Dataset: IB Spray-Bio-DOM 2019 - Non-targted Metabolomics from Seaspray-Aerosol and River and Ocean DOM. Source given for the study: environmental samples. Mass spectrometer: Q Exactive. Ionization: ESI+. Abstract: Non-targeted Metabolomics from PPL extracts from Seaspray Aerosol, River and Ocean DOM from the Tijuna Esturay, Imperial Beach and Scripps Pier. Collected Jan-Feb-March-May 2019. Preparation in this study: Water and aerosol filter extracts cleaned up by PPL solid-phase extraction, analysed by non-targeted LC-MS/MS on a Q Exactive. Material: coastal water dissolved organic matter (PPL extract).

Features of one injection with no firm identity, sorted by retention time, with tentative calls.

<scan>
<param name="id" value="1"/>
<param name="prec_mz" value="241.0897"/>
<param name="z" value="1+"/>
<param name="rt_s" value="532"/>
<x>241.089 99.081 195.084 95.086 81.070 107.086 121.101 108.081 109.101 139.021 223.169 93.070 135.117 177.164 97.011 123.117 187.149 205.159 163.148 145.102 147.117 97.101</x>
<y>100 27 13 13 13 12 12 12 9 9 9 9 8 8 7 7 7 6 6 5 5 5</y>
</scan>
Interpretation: Best ion formula, uncertain: C12H17O3S+.
Peak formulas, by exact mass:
  81.070 = C6H9+ (C6H8O3S lost)
  93.070 = C7H9+ (C5H8O3S lost)
  95.086 = C7H11+ (C5H6O3S lost)
  97.011 = C5H5S+ (C7H12O3 lost)
  97.101 = C7H13+ (C5H4O3S lost)
  99.081 = C6H11O+ (C6H6O2S lost)
  107.086 = C8H11+ (C4H6O3S lost)
  109.101 = C8H13+ (C4H4O3S lost)
  121.101 = C9H13+ (C3H4O3S lost)
  123.117 = C9H15+ (C3H2O3S lost)
  135.117 = C10H15+ (C2H2O3S lost)
  139.021 = C7H7OS+ (C5H10O2 lost)
  145.102 = C11H13+ (CH4O3S lost)
  147.117 = C11H15+ (CH2O3S lost)
  195.084 = C11H15OS+ (CH2O2 lost)
  241.089 = C12H17O3S+ (precursor)

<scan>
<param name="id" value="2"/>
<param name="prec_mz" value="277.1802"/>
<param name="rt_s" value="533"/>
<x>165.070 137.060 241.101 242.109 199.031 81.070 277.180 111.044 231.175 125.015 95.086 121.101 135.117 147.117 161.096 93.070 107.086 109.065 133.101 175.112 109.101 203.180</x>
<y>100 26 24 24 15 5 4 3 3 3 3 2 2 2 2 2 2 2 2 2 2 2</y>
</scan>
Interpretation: Best ion formula, uncertain: C17H25O3+. Some main peaks are unassigned, so the spectrum may be mixed.

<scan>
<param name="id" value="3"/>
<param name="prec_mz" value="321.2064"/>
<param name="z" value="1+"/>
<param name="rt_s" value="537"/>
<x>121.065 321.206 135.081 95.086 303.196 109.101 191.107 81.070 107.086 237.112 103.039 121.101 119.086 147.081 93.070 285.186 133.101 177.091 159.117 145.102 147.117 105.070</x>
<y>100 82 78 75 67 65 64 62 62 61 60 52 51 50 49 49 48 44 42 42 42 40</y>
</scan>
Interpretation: The ion is C19H29O4+. This scan alone may not settle the call.
Peak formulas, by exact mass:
  81.070 = C6H9+
  93.070 = C7H9+
  95.086 = C7H11+
  103.039 = C4H7O3+
  105.070 = C8H9+
  107.086 = C8H11+
  109.101 = C8H13+
  119.086 = C9H11+
  121.065 = C8H9O+
  121.101 = C9H13+
  133.101 = C10H13+ (C9H16O4 lost)
  135.081 = C9H11O+ (C10H18O3 lost)
  145.102 = C11H13+ (C8H16O4 lost)
  147.081 = C10H11O+ (C9H18O3 lost)
  147.117 = C11H15+ (C8H14O4 lost)
  159.117 = C12H15+ (C7H14O4 lost)
  177.091 = C11H13O2+ (C8H16O2 lost)
  191.107 = C12H15O2+ (C7H14O2 lost)
  237.112 = C13H17O4+ (C6H12 lost)
  285.186 = C19H25O2+ (2 H2O lost)
  303.196 = C19H27O3+ (H2O lost)
  321.206 = C19H29O4+ (precursor)
